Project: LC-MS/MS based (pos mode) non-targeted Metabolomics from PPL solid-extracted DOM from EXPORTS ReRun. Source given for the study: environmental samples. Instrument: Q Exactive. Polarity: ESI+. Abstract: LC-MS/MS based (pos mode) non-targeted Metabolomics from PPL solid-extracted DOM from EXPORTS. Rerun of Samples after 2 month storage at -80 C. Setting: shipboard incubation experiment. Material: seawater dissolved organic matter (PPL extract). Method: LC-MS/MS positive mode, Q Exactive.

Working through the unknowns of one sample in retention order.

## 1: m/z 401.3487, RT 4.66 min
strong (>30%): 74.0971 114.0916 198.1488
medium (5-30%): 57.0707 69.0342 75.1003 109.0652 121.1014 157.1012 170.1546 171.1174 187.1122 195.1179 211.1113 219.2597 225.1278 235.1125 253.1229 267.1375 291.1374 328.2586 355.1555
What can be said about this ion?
Low-mass fragments fit 171.1174 C13H15+, 170.1546 C10H20NO+, 121.1014 C9H13+, 114.0916 C6H12NO+, 109.0652 C7H9O+, 74.0971 C4H12N+.

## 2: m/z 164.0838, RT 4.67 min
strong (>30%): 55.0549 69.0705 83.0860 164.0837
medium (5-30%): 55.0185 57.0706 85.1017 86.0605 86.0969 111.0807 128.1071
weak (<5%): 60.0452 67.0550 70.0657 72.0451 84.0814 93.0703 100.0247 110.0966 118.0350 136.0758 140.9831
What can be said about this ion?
Losses from the precursor: HCl to 128.1071. Low-mass fragments fit 128.1071 C7H14NO+, 111.0807 C7H11O+, 86.0969 C5H12N+, 86.0605 C4H8NO+, 85.1017 C6H13+, 83.0860 C6H11+, 69.0705 C5H9+. Often a marker: 86.0969 (leucine or isoleucine immonium); isomers are possible.

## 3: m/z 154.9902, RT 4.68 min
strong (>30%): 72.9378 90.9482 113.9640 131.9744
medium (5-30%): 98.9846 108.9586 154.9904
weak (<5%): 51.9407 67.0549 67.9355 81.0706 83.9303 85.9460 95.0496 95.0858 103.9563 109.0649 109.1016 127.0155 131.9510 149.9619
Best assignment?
Reads as inorganic or metal-containing ion.

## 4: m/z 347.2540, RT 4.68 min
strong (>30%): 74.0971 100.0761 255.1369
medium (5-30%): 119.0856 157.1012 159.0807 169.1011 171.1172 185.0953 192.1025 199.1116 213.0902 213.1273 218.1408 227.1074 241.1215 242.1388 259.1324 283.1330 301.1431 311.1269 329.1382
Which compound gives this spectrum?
Low-mass fragments fit 119.0856 C9H11+, 100.0761 C5H10NO+, 74.0971 C4H12N+.

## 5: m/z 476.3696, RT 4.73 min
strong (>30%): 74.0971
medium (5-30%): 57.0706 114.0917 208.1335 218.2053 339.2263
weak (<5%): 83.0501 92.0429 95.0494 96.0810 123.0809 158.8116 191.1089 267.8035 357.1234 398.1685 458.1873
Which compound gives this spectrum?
Tentative formulas, best first: C24H50N3O6+ (47% of fragment height). Low-mass fragments fit 114.0917 C6H12NO+, 74.0971 C4H12N+.

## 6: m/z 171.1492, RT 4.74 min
strong (>30%): 72.0450 [C3H6NO+] 89.0714 [C3H9N2O+] 171.1492 [C9H19N2O+ precursor]
medium (5-30%): 55.0549 [C4H7+] 83.0861 [C6H11+] 147.9450
weak (<5%): 88.9085 129.9346 143.0856 156.0940
Annotation?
C9H19N2O+; most likely C9H18N2O as [M+H]+. No structure assigned.
Candidates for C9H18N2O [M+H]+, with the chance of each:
  3-Cyclohexyl-1,1-dimethylurea, CN(C)C(=O)NC1CCCCC1 (0.14)
  something else (0.86)

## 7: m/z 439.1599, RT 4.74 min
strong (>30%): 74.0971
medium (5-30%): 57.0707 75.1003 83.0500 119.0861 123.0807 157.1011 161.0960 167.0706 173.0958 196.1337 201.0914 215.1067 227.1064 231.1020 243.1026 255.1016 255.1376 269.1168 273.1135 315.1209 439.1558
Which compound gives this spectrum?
Tentative composition C21H27O10+.

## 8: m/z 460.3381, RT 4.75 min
strong (>30%): 74.0970 [C4H12N+] 114.0916 [C6H12NO+] 210.1488 [C12H20NO2+] 242.1749 [C13H24NO3+]
medium (5-30%): 69.0705 [C5H9+] 100.1125 [C6H14N+] 111.0444 [C6H7O2+] 128.0710 [C6H10NO2+] 129.0912 [C7H13O2+] 146.1177 [C7H16NO2+] 182.1540 [C11H20NO+] 228.1594 [C12H22NO3+] 259.2011 337.2122 355.2222 369.2379 387.2484
weak (<5%): 57.0705 [C4H9+] 97.0650 140.0706 218.0100 227.1758 [C12H23N2O2+]
Identity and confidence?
C23H46N3O6+; most likely C23H42N2O6 as [M+NH4]+. No structure assigned.

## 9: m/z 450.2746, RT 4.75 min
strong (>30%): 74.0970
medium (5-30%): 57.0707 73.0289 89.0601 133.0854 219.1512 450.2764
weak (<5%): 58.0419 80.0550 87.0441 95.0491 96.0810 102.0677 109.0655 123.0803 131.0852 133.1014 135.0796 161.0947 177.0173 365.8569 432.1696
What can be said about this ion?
Low-mass fragments fit 89.0601 C4H9O2+, 74.0970 C4H12N+, 73.0289 C3H5O2+. Often a marker: 89.0601 (polyethylene glycol unit); isomers are possible.

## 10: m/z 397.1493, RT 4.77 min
strong (>30%): 74.0971
medium (5-30%): 57.0705 [C4H9+] 75.1003 83.0495 [C5H7O+] 107.0856 [C8H11+] 109.0651 [C7H9O+] 119.0855 [C9H11+] 135.0802 [C9H11O+] 145.1011 [C11H13+] 157.1009 [C12H13+] 173.0961 [C12H13O+] 175.1118 [C12H15O+] 199.1114 203.1066 [C13H15O2+] 215.1056 219.7539 227.1062 229.1212 231.1006 273.1116 333.1311 379.1404 [C19H23O8+]
Best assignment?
C19H25O9+; most likely C19H24O9 as [M+H]+. No structure assigned.

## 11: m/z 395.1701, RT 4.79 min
strong (>30%): 74.0971 271.1326 331.1551 [C19H23O5+]
medium (5-30%): 109.0649 [C7H9O+] 119.0859 [C9H11+] 161.0961 [C11H13O+] 171.1171 [C13H15+] 173.0960 [C12H13O+] 183.1173 [C14H15+] 185.0960 [C13H13O+] 189.0910 [C12H13O2+] 201.0916 [C13H13O2+] 203.1069 [C13H15O2+] 215.1069 [C14H15O2+] 229.1222 [C15H17O2+] 243.1011 257.1170 285.1484 313.1436 [C19H21O4+] 349.1676 359.1499 [C20H23O6+] 377.1598 [C20H25O7+]
What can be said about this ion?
C20H27O8+; most likely C20H26O8 as [M+H]+. No structure assigned.
Candidates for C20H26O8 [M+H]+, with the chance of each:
  Glaucarubolone, CC1=CC(=O)C(O)C2(C)C1CC1OC(=O)C(O)C3C(C)C(O)C4(O)OCC13C42 (0.16)
  something else (0.84)

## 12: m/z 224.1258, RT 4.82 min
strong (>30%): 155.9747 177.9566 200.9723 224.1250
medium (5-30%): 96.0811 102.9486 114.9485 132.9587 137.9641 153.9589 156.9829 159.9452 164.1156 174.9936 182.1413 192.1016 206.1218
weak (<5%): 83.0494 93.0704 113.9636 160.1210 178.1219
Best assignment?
Composition C10H19NNaO3+; not identified further. Another ion of the same compound would help confirm this. Much of the strong signal is not assigned to this ion.

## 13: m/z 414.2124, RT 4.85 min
strong (>30%): 74.0971 [C4H12N+]
medium (5-30%): 57.0707 [C4H9+] 59.0499 [C3H7O+] 117.0549 [C5H9O3+] 142.1229 [C8H16NO+] 228.1745 [C16H22N+]
weak (<5%): 69.0708 95.0498 96.0814 100.1125 114.0917 [C6H12NO+] 129.0913 160.1118 161.0807 188.1435 200.1436 214.1595 215.1665 218.0871 218.1146 333.1321 351.1443
Identity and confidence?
Tentative composition C20H32NO8+.

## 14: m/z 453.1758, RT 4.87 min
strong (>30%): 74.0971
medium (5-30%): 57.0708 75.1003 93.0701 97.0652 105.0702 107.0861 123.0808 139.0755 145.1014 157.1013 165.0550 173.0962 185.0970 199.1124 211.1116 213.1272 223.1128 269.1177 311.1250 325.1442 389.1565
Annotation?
Tentative composition C22H29O10+. Another ion of the same compound would help confirm this. Much of the strong signal is not assigned to this ion.

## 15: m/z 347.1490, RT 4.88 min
strong (>30%): 74.0971
medium (5-30%): 57.0706 [C4H9+] 96.0811 157.1012 [C12H13+] 159.0808 [C11H11O+] 171.1171 [C13H15+] 173.0968 [C12H13O+] 183.1171 [C14H15+] 185.0961 [C13H13O+] 199.1120 [C14H15O+] 210.1126 213.0914 [C14H13O2+] 213.1269 227.1077 [C15H15O2+] 241.1225 [C16H17O2+] 242.1384 255.1382 [C17H19O2+] 283.1331 [C18H19O3+] 287.1290 [C17H19O4+] 301.1434 329.1385 [C19H21O5+] 347.1495 [C19H23O6+ precursor]
What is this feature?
C19H23O6+; most likely C19H22O6 as [M+H]+. No structure assigned.

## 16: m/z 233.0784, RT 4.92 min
strong (>30%): 233.0784 [C11H14NaO4+ precursor]
medium (5-30%): 119.0855 [C9H11+] 131.0857 [C10H11+] 145.1014 159.0804 [C11H11O+] 159.1169 173.0962 173.1331 187.0757 187.1115 205.1190 215.1062
weak (<5%): 69.0703 [C5H9+] 105.0701 [C8H9+] 117.0699 [C9H9+] 133.1011 143.0850 173.0595 [C11H9O2+] 187.1479 191.0700 [C11H11O3+] 191.1059 215.0701
What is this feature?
C11H14NaO4+; most likely C11H14O4 as [M+Na]+. No structure assigned.

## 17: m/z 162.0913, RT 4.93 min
strong (>30%): 162.0912 [C10H12NO+ precursor]
medium (5-30%): 144.0807 [C10H10N+] 145.0650 [C10H9O+]
weak (<5%): 55.0545 [C4H7+] 73.0288 79.9494 93.9134 106.0739 115.9701 116.0706 116.9657 117.0705 [C9H9+] 119.0854 [C9H11+] 120.0893 134.0595 [C8H8NO+] 138.9857 139.9822 147.0669
Which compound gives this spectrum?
C10H12NO+; most likely C10H11NO as [M+H]+. No structure assigned.

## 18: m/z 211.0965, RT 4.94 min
strong (>30%): 105.0339 [C7H5O+] 149.0598 [C9H9O2+]
medium (5-30%): 183.1176
weak (<5%): 93.0701 95.0494 105.0699 107.0858 109.0647 109.1013 119.0858 123.0803 133.1009 151.0752 151.1111 155.0856 165.0906 169.1011 183.0802 193.1222 196.0875 196.1245 211.0951 [C11H15O4+ precursor]
Annotation?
[M+H]+ of C11H14O4; best candidate, uncertain: 2-(2-Hydroxyethoxy)ethyl benzoate, O=C(OCCOCCO)c1ccccc1. Likely class: Benzene and substituted derivatives.
Candidates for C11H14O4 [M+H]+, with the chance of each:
  2-(2-Hydroxyethoxy)ethyl benzoate, O=C(OCCOCCO)c1ccccc1 (0.54)
  something else (0.46)

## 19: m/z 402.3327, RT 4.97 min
strong (>30%): 114.0917 [C6H12NO+]
medium (5-30%): 74.0971 [C4H12N+] 132.1022 [C6H14NO2+] 228.1595 [C12H22NO3+] 245.1860 [C12H25N2O3+] 329.2434
weak (<5%): 57.0707 69.0705 96.0813 113.1078 115.0756 197.1646 [C11H21N2O+] 198.1491 227.1752 [C12H23N2O2+] 311.2325
What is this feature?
Tentative composition C21H44N3O4+.

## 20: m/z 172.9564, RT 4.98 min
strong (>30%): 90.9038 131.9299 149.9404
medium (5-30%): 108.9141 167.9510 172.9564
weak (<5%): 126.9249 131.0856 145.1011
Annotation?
Reads as inorganic or metal-containing ion.

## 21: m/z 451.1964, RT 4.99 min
strong (>30%): 74.0971
medium (5-30%): 57.0704 [C4H9+] 69.0341 [C4H5O+] 75.1003 81.0704 [C6H9+] 83.0498 [C5H7O+] 95.0495 [C6H7O+] 109.0649 [C7H9O+] 119.0861 [C9H11+] 121.0651 [C8H9O+] 135.0807 [C9H11O+] 163.0753 [C10H11O2+] 173.0960 [C12H13O+] 203.0699 213.0904 213.1274 [C15H17O+] 229.1216 239.1068 [C16H15O2+] 239.1429 [C17H19O+] 271.1342 [C17H19O3+] 283.1313 387.1417
Annotation?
Tentative composition C23H31O9+.
Candidates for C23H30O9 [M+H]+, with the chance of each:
  C=C(C)C(=O)OC1CC(C)(O)C2(OCC)CCC(C)(C=C3OC(=O)C(COC(C)=O)=C31)O2 (0.14)
  something else (0.86)

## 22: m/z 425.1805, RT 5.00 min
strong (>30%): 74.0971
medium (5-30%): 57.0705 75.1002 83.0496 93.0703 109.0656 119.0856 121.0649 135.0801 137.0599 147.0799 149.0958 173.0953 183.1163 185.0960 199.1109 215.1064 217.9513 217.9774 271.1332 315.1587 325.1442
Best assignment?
Tentative composition C21H29O9+. This scan alone may not settle the call. Much of the strong signal is not assigned to this ion.
